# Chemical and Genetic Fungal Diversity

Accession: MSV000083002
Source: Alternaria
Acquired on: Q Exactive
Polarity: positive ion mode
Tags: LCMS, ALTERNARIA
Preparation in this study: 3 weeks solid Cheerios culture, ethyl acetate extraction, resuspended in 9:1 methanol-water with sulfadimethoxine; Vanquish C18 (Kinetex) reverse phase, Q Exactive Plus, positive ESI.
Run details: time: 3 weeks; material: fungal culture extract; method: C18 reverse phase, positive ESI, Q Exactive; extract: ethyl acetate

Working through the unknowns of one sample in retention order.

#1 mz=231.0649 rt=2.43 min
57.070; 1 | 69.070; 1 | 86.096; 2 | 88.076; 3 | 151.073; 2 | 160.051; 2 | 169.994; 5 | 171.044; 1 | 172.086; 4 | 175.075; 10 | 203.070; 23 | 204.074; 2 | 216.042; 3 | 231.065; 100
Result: Tentative composition C13H11O4+. May be an in-source fragment. Confidence 0.87.
Peak assignments: m/z 231.065 precursor; m/z 216.042 C12H8O4+•; m/z 203.070 C12H11O3+ loss of CO; m/z 175.075 C11H11O2+ loss of C2O2; m/z 171.044 C11H7O2+ loss of C2H4O2; m/z 160.051 C10H8O2+•

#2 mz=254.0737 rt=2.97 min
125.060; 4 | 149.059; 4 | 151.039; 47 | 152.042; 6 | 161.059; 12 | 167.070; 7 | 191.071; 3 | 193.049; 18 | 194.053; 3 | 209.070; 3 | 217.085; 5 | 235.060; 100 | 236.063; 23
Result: Tentative composition C12H13O6+. The selected precursor is its M+1 isotope peak. Confidence 0.74.

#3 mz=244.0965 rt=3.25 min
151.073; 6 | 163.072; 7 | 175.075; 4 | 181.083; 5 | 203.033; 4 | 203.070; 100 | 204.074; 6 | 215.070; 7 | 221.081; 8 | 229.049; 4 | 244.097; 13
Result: Tentative composition C14H14NO3+. Confidence 0.80.
Peak assignments: m/z 244.097 precursor; m/z 215.070 C13H11O3+ loss of CH3N; m/z 203.070 C12H11O3+ loss of C2H3N
